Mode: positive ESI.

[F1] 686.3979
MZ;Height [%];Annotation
112.0864;4;C5H10N3+
155.0820;3;C7H11N2O2+
157.1081;5;C6H13N4O+
169.1078;7;C7H13N4O+
197.1025;8;
229.1544;16;
413.2279;5;
440.2487;3;
556.2863;3;
573.3133;10;
574.3167;3;
669.3705;10;C33H49N8O7+ (loss of NH3)
670.3725;4;
686.3989;100;precursor
Annotation?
Tentatively CCC(C)C(NC(=O)C1CCCN1C(=O)C(Cc1ccccc1)NC(=O)C1CCCN1C(=O)CNC(=O)C(N)CCCNC(=N)N)C(=O)O or a related isomer (C33H51N9O7, [M+H]+). Class: Polypeptides. Eluted at 3.5 min.
Candidates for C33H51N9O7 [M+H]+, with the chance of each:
  0.62 CCC(C)C(NC(=O)C1CCCN1C(=O)C(Cc1ccccc1)NC(=O)C1CCCN1C(=O)CNC(=O)C(N)CCCNC(=N)N)C(=O)O
  0.03 CC(C)CC(NC(=O)C1CCCN1C(=O)C(Cc1ccccc1)NC(=O)C1CCCN1C(=O)CNC(=O)C(N)CCCNC(=N)N)C(=O)O (in silico)
  0.35 other

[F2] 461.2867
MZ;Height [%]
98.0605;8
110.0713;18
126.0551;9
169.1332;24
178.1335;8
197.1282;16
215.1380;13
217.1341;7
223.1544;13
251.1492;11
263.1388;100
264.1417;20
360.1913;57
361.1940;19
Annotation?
Candidate ion formulas, none certain: C22H41N2O8+, score 0.12. Eluted at 3.3 min.

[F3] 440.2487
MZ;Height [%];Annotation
110.0710;26;C5H8N3+
116.0696;31;C5H10NO2+
129.1012;27;C6H13N2O+
130.0481;17;
142.1232;28;C8H16NO+
147.0757;45;C5H11N2O3+
169.1330;37;C9H17N2O+
186.0546;100;C11H8NO2+
213.1220;18;
215.1389;39;C10H19N2O3+
227.1036;22;C10H15N2O4+
231.0777;20;C12H11N2O3+
244.1284;98;C10H18N3O4+
245.1301;20;
Annotation?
C20H34N5O6+; most likely C20H33N5O6 as [M+H]+. No structure assigned. This scan alone may not settle the call. Eluted at 3.1 min.

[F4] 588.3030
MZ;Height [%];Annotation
120.0805;12;C8H10N+
166.0862;29;C9H12NO2+
169.1336;88;C9H17N2O+
181.0967;21;C9H13N2O2+
183.1492;34;C10H19N2O+
197.1286;68;C10H17N2O2+
209.0918;25;C10H13N2O3+
211.1439;29;C11H19N2O2+
233.1287;14;C13H17N2O2+
235.1558;16;
263.1411;100;
264.1447;17;
326.1709;52;
588.3027;17;precursor
Best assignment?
Tentatively CC(C)C(NC(=O)C1CCCN1)C(=O)NC(CCC(=O)O)C(=O)N1CCCC1C(=O)NC(Cc1ccccc1)C(=O)O or a related isomer (C29H41N5O8, [M+H]+). Eluted at 3.3 min.
Candidates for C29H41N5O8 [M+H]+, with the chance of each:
  0.12 CC(C)C(NC(=O)C1CCCN1)C(=O)NC(CCC(=O)O)C(=O)N1CCCC1C(=O)NC(Cc1ccccc1)C(=O)O
  0.88 other

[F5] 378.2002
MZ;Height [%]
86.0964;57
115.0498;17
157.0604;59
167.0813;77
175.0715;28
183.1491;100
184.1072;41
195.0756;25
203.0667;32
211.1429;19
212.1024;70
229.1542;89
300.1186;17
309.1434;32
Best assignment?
By mass alone: 86.0964 C5H12N+. Possible markers: 86.0964 (leucine or isoleucine immonium). Eluted at 3.3 min.

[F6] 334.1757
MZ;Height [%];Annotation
86.0968;23;C5H12N+
120.0805;19;C8H10N+
129.1034;16;C6H13N2O+
130.0508;14;C5H8NO3+
136.0750;20;C8H10NO+
141.1021;22;C7H13N2O+
143.1173;19;C7H15N2O+
147.0765;26;C5H11N2O3+
183.1136;14;C9H15N2O2+
187.1453;17;C9H19N2O2+
219.1333;24;C9H19N2O4+
233.1273;14;C13H17N2O2+
244.1277;24;C10H18N3O4+ (loss of C7H6)
263.1390;100;C14H19N2O3+ (loss of C3H5NO)
Best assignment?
Tentatively Ala-Pro-Phe, CC(N)C(=O)N1CCCC1C(=O)NC(Cc1ccccc1)C(=O)O or a related isomer (C17H23N3O4, [M+H]+). Eluted at 2.6 min.
Candidates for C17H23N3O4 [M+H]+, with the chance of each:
  0.57 Ala-Pro-Phe, CC(N)C(=O)N1CCCC1C(=O)NC(Cc1ccccc1)C(=O)O
  0.43 other

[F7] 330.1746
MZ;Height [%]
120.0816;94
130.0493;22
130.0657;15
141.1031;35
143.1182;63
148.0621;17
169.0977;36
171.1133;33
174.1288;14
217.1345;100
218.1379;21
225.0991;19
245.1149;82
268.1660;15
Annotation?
No annotation. Eluted at 3.2 min.

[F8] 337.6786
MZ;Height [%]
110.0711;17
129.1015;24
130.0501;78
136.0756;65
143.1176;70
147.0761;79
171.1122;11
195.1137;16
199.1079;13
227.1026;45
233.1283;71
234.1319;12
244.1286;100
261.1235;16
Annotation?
No annotation. Eluted at 2.6 min.

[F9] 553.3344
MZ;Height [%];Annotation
130.0503;4;
147.0770;20;C5H11N2O3+
169.1333;3;
183.1499;17;C10H19N2O+
211.1446;27;C11H19N2O2+
212.1476;3;
227.1027;7;
244.1305;100;
245.1278;11;C14H17N2O2+
310.2119;3;
553.3345;10;precursor
Which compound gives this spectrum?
Tentatively CC(C)CC(N)C(=O)N1CCCC1C(=O)NC(C(=O)N1CCCC1C(=O)NC(CCC(N)=O)C(=O)O)C(C)C or a related isomer (C26H44N6O7, [M+H]+). Eluted at 2.8 min.
Candidates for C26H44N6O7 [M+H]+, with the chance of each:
  0.54 CC(C)CC(N)C(=O)N1CCCC1C(=O)NC(C(=O)N1CCCC1C(=O)NC(CCC(N)=O)C(=O)O)C(C)C
  0.07 CCC(C)C(N)C(=O)N1CCCC1C(=O)NC(C(=O)N1CCCC1C(=O)NC(CCC(N)=O)C(=O)O)C(C)C (in silico)
  0.39 other

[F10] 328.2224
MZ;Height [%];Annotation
84.0451;6;C4H6NO+
86.0969;16;C5H12N+
110.0711;10;C5H8N3+
116.0707;44;C5H10NO2+
120.0808;5;C8H10N+
129.1017;8;C6H13N2O+
183.1492;75;C10H19N2O+
184.1514;17;
185.1634;6;C10H21N2O+
211.1427;8;C11H19N2O2+
229.1545;100;C11H21N2O3+ (loss of C5H9NO)
230.1577;12;
231.1712;5;C11H23N2O3+ (loss of C5H7NO)
244.1642;8;C11H22N3O3+ (loss of C5H8O)
What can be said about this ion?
Tentatively Diprotin B, CC(C)CC(NC(=O)C1CCCN1C(=O)C(N)C(C)C)C(=O)O or a related isomer (C16H29N3O4, [M+H]+). Eluted at 2.5 min.
Candidates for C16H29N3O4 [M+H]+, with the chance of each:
  0.26 Diprotin B, CC(C)CC(NC(=O)C1CCCN1C(=O)C(N)C(C)C)C(=O)O
  0.14 CCC(C)C(NC(=O)C1CCCN1C(=O)C(N)C(C)C)C(=O)O
  0.60 other

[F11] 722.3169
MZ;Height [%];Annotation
195.1128;4;
203.1169;3;
226.1184;7;C10H16N3O3+
267.1161;9;
295.1107;6;
314.1706;4;
323.1714;8;
328.1655;5;
331.1615;16;
392.1638;9;
428.2144;100;
429.2163;20;
430.2182;4;
722.3178;9;precursor
What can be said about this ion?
C32H48N7O10S+; most likely C32H47N7O10S as [M+H]+. No structure assigned. Eluted at 3.0 min.
Candidates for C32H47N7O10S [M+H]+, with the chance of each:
  0.20 CS(=O)CCC(N)C(=O)NC(Cc1ccccc1)C(=O)N1CCCC1C(=O)N1CCCC1C(=O)NC(CCC(N)=O)C(=O)NC(CO)C(=O)O (in silico)
  0.80 other

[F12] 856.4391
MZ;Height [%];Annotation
155.0813;7;C7H11N2O2+
186.1238;9;C8H16N3O2+
284.1239;58;
285.1266;7;
369.2125;17;
397.2075;52;
398.2101;9;
496.2756;24;
497.2338;6;
610.3176;12;
643.3295;100;
644.3313;28;
709.3859;7;
856.4384;24;precursor
Which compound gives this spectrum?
C37H62N9O14+; most likely C37H61N9O14 as [M+H]+. No structure assigned. Class: Carboxylic acids and derivatives. Eluted at 3.1 min.
Candidates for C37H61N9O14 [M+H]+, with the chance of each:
  0.07 CCC(C)C(NC(=O)C(CCC(=O)O)NC(=O)CNC(=O)C1CCCN1C(=O)C(NC(=O)C(N)CC(N)=O)C(C)C)C(=O)NC(C(=O)NC(CCC(=O)O)C(=O)O)C(C)C (in silico)
  0.04 CC(C)CC(NC(=O)C(CCC(=O)O)NC(=O)CNC(=O)C1CCCN1C(=O)C(NC(=O)C(N)CC(N)=O)C(C)C)C(=O)NC(C(=O)NC(CCC(=O)O)C(=O)O)C(C)C (in silico)
  0.89 other

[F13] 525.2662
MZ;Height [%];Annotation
110.0718;3;
130.0494;9;C5H8NO3+
147.0763;32;C5H11N2O3+
183.1497;3;
211.1433;4;C11H19N2O2+
217.1181;7;
227.1022;13;
244.1293;100;C10H18N3O4+
245.1319;11;
314.1696;7;
Best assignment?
Tentative composition C23H37N6O8+. Eluted at 2.8 min.

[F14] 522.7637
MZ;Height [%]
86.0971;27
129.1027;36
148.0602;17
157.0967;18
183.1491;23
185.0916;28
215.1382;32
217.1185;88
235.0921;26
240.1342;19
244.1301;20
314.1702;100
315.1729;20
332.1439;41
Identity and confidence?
By mass alone: 86.0971 C5H12N+. Possible markers: 86.0971 (leucine or isoleucine immonium). Eluted at 2.4 min.

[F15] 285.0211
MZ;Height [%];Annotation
92.0500;49;C6H6N+
98.0598;4;
108.0449;100;C6H6NO+
109.0469;10;
110.0713;50;C5H8N3+
116.0721;5;
120.0804;16;C8H10N+
130.0162;7;C4H5ClN3+
130.0660;8;C9H8N+
156.0116;47;C6H6NO2S+
178.1333;15;
223.1568;14;
245.1279;5;
251.1521;8;
What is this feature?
[M+H]+ of C10H9ClN4O2S; best candidate, uncertain: Sulfachloropyridazine, Nc1ccc(S(=O)(=O)Nc2ccc(Cl)nn2)cc1. Class: Benzene and substituted derivatives. Eluted at 3.3 min.
Candidates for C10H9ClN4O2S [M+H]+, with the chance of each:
  0.59 Sulfachloropyridazine, Nc1ccc(S(=O)(=O)Nc2ccc(Cl)nn2)cc1
  0.16 Sulfaclozine, Nc1ccc(S(=O)(=O)Nc2cncc(Cl)n2)cc1
  0.12 4-amino-N-(4-chloropyrimidin-2-yl)benzenesulfonamide, Nc1ccc(S(=O)(=O)Nc2nccc(Cl)n2)cc1
  0.07 4-amino-N-(3-chloropyrazin-2-yl)benzenesulfonamide, Nc1ccc(S(=O)(=O)Nc2nccnc2Cl)cc1
  0.03 4-amino-N-(2-chloropyrimidin-4-yl)benzenesulfonamide, Nc1ccc(S(=O)(=O)Nc2ccnc(Cl)n2)cc1
  0.03 other

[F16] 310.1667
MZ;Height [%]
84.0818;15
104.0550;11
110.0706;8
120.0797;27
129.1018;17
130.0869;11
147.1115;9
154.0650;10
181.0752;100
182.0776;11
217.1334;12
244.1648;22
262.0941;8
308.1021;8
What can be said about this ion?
By mass alone: 84.0818 C5H10N+. Possible markers: 84.0818 (lysine or pipecolate immonium). Eluted at 3.0 min.

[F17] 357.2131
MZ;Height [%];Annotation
84.0452;24;C4H6NO+
84.0811;27;C5H10N+
115.0866;53;C5H11N2O+
129.1026;98;C6H13N2O+
130.0501;27;C5H8NO3+
148.0602;36;C5H10NO4+
181.1338;22;C10H17N2O+
183.1492;27;C10H19N2O+
197.1279;20;C10H17N2O2+
198.1238;36;C9H16N3O2+
210.1605;24;C11H20N3O+
226.1185;100;C10H16N3O3+
228.1700;17;C11H22N3O2+
294.1810;17;C15H24N3O3+ (loss of CH5NO2)
Which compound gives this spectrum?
C16H29N4O5+; most likely C16H28N4O5 as [M+H]+. No structure assigned. Eluted at 2.7 min.
Candidates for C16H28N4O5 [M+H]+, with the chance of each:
  0.16 Pro-Gln-Ile, CCC(C)C(NC(=O)C(CCC(N)=O)NC(=O)C1CCCN1)C(=O)O
  0.84 other

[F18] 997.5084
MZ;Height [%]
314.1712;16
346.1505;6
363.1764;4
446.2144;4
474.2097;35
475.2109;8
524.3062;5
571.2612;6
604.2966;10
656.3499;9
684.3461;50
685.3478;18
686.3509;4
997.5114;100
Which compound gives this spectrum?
C46H69N12O13+; most likely C46H68N12O13 as [M+H]+. No structure assigned. Eluted at 2.9 min.
Candidates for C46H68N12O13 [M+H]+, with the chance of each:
  0.08 CC(C)CC(NC(=O)C1CCCN1C(=O)C(CCC(N)=O)NC(=O)C(Cc1cnc[nH]1)NC(=O)C1CCCN1C(=O)C1CCC(=O)N1)C(=O)N1CCCC1C(=O)N1CCCC1C(=O)NC(C(=O)O)C(C)O (in silico)
  0.03 CCC(C)C(NC(=O)C1CCCN1C(=O)C(CCC(N)=O)NC(=O)C(Cc1cnc[nH]1)NC(=O)C1CCCN1C(=O)C1CCC(=O)N1)C(=O)N1CCCC1C(=O)N1CCCC1C(=O)NC(C(=O)O)C(C)O (in silico)
  0.89 other

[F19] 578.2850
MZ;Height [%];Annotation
120.0473;9;C4H10NOS+
175.1077;10;C7H15N2O3+
185.0924;29;C8H13N2O3+
203.1022;14;C8H15N2O4+
229.1548;100;C11H21N2O3+
230.1573;10;
259.0742;14;
268.1295;14;C12H18N3O4+
312.1910;18;
332.1271;17;
350.1374;14;
358.1782;10;
376.1893;24;
514.2857;16;
Annotation?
C24H44N5O9S+; most likely C24H43N5O9S as [M+H]+. No structure assigned. Eluted at 2.4 min.

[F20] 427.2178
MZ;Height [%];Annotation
86.0972;7;C5H12N+
110.0710;9;C5H8N3+
129.1011;7;C6H13N2O+
140.0708;15;C7H10NO2+
147.0766;10;C5H11N2O3+
169.1334;15;C9H17N2O+
183.1488;17;C10H19N2O+
185.0915;7;C8H13N2O3+
197.1274;18;C10H17N2O2+
211.1429;8;C11H19N2O2+
215.1388;100;C10H19N2O3+
216.1420;9;
243.1322;6;
244.1274;14;C10H18N3O4+
Identity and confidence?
C19H31N4O7+; most likely C19H30N4O7 as [M+H]+. No structure assigned. Eluted at 2.4 min.

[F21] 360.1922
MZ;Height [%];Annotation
98.0603;8;C5H8NO+
104.0534;13;
116.0702;19;C5H10NO2+
120.0806;26;C8H10N+
144.0803;23;C10H10N+
169.0760;100;C11H9N2+
170.0790;11;
197.0697;16;C12H9N2O+
215.0796;13;C12H11N2O2+
217.1334;24;C13H17N2O+
229.1544;91;C11H21N2O3+
230.1569;10;
263.1390;40;C14H19N2O3+ (loss of C5H7NO)
264.1403;7;
Best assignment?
Tentatively Pro-Phe-Pro, O=C(NC(Cc1ccccc1)C(=O)N1CCCC1C(=O)O)C1CCCN1 or a related isomer (C19H25N3O4, [M+H]+). This scan alone may not settle the call. Eluted at 2.8 min.
Candidates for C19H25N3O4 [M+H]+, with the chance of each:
  0.36 Pro-Phe-Pro, O=C(NC(Cc1ccccc1)C(=O)N1CCCC1C(=O)O)C1CCCN1
  0.64 other

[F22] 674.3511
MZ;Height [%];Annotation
147.0771;12;C5H11N2O3+
227.1023;4;
233.1288;14;C13H17N2O2+
244.1306;100;
245.1325;11;
261.1233;8;C14H17N2O3+
268.1653;4;C13H22N3O3+
407.1926;4;
504.2463;18;
505.2480;4;
Which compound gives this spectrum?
Tentatively CC(N)C(=O)NC(C(=O)N1CCCC1C(=O)NC(Cc1ccc(O)cc1)C(=O)N1CCCC1C(=O)NC(CCC(N)=O)C(=O)O)C(C)C or a related isomer (C32H47N7O9, [M+H]+). Eluted at 2.6 min.
Candidates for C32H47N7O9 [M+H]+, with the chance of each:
  0.51 CC(N)C(=O)NC(C(=O)N1CCCC1C(=O)NC(Cc1ccc(O)cc1)C(=O)N1CCCC1C(=O)NC(CCC(N)=O)C(=O)O)C(C)C
  0.49 other

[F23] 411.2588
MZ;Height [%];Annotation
84.0812;4;
110.0710;14;C5H8N3+
116.0705;22;C5H10NO2+
129.1020;6;C6H13N2O+
171.1491;9;C9H19N2O+
213.1234;100;C10H17N2O3+
214.1267;11;
215.1372;5;C10H19N2O3+
What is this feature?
Likely CC(C)C(N)C(=O)NC(C(=O)N1CCCC1C(=O)N1CCCC1C(=O)O)C(C)C or a close isomer (C20H34N4O5, [M+H]+). Eluted at 2.4 min.
Candidates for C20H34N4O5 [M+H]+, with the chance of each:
  0.74 CC(C)C(N)C(=O)NC(C(=O)N1CCCC1C(=O)N1CCCC1C(=O)O)C(C)C
  0.26 other

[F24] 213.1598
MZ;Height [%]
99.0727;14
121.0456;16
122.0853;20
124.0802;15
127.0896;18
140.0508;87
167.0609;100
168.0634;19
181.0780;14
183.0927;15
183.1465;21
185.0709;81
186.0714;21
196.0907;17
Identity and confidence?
Composition C11H21N2O2+; not identified further. This scan alone may not settle the call. Much of the strong signal is not assigned to this ion. Eluted at 3.1 min.

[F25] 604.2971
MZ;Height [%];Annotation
116.0708;16;C5H10NO2+
136.0758;48;C8H10NO+
169.1333;65;C9H17N2O+
197.1284;65;C10H17N2O2+
227.1030;87;C10H15N2O4+
233.1284;69;C13H17N2O2+
245.1134;17;C10H17N2O5+
261.1234;100;C14H17N2O3+
326.1711;76;
360.1918;36;
441.2336;28;
489.2343;78;C24H33N4O7+
490.2371;19;
604.2975;56;precursor
Identity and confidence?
Likely beta-casochemotide-1, CC(C)C(NC(=O)C1CCCN1C(=O)C(N)Cc1ccc(O)cc1)C(=O)NC(CCC(=O)O)C(=O)N1CCCC1C(=O)O or a close isomer (C29H41N5O9, [M+H]+). Eluted at 2.7 min.
Candidates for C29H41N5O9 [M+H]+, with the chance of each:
  0.74 beta-casochemotide-1, CC(C)C(NC(=O)C1CCCN1C(=O)C(N)Cc1ccc(O)cc1)C(=O)NC(CCC(=O)O)C(=O)N1CCCC1C(=O)O
  0.26 other

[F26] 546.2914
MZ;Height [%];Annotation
116.0712;11;C5H10NO2+
136.0761;12;C8H10NO+
143.1178;11;C7H15N2O+
171.1129;6;C8H15N2O2+
183.1489;4;
227.1028;4;C10H15N2O4+
233.1290;100;C13H17N2O2+
234.1314;14;
245.1129;5;C10H17N2O5+
261.1237;48;C14H17N2O3+
262.1260;8;
268.1656;5;C13H22N3O3+
279.1339;17;C14H19N2O4+
376.1870;17;
What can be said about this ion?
Tentatively CC(N)C(=O)NC(C(=O)N1CCCC1C(=O)NC(Cc1ccc(O)cc1)C(=O)N1CCCC1C(=O)O)C(C)C or a related isomer (C27H39N5O7, [M+H]+). Class: Polypeptides. Eluted at 3.0 min.
Candidates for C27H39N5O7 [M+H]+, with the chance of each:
  0.63 CC(N)C(=O)NC(C(=O)N1CCCC1C(=O)NC(Cc1ccc(O)cc1)C(=O)N1CCCC1C(=O)O)C(C)C
  0.37 other

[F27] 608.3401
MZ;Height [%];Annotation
116.0710;23;C5H10NO2+
183.1494;100;C10H19N2O+
184.1520;11;
195.1131;22;C10H15N2O2+
211.1443;73;C11H19N2O2+
229.1543;13;C11H21N2O3+
237.1289;14;
255.1448;13;
283.1396;21;
320.1602;89;
321.1628;16;
326.2073;42;
380.1925;19;
433.2440;14;
Which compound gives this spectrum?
C28H46N7O8+; most likely C28H45N7O8 as [M+H]+. No structure assigned. Eluted at 3.6 min.

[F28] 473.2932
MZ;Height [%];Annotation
84.0814;27;C5H10N+
86.0967;45;C5H12N+
110.0697;21;C5H8N3+
129.1022;52;C6H13N2O+
155.0818;22;C7H11N2O2+
183.1490;50;C10H19N2O+
197.1265;23;
211.1434;27;C11H19N2O2+
213.0899;18;C14H13O2+
215.1387;100;C10H19N2O3+
217.1325;25;C13H17N2O+
231.1694;44;C11H23N2O3+
243.1336;55;C11H19N2O4+
244.1322;31;
Best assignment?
C22H41N4O7+; most likely C22H40N4O7 as [M+H]+. No structure assigned. This scan alone may not settle the call. Eluted at 3.4 min.

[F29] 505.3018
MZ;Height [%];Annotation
86.0970;4;C5H12N+
129.1028;4;
136.0759;30;C8H10NO+
183.1488;7;C10H19N2O+
201.1229;3;
211.1420;3;
217.1330;4;
229.1545;100;C11H21N2O3+
230.1573;12;
249.1590;16;C14H21N2O2+
What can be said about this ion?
Tentatively CCC(C)C(NC(=O)C1CCCN1C(=O)C(NC(=O)C(N)Cc1ccc(O)cc1)C(C)CC)C(=O)O or a related isomer (C26H40N4O6, [M+H]+). Eluted at 3.5 min.
Candidates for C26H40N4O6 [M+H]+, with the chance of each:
  0.38 CCC(C)C(NC(=O)C1CCCN1C(=O)C(NC(=O)C(N)Cc1ccc(O)cc1)C(C)CC)C(=O)O
  0.03 CCC(C)C(NC(=O)C1CCCN1C(=O)C(CC(C)C)NC(=O)C(N)Cc1ccc(O)cc1)C(=O)O (in silico)
  0.03 CCC(C)C(NC(=O)C(N)Cc1ccc(O)cc1)C(=O)N1CCCC1C(=O)NC(CC(C)C)C(=O)O (in silico)
  0.56 other

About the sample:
Source given for the study: environmental samples
Acquired on: maXis
Preparation in this study: C18 reversed-phase UHPLC on a Bruker maXis Impact, positive polarity LC-MS/MS.
Sample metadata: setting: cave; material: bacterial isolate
Title: Cave Bacteria Metabolic Profiling
MassIVE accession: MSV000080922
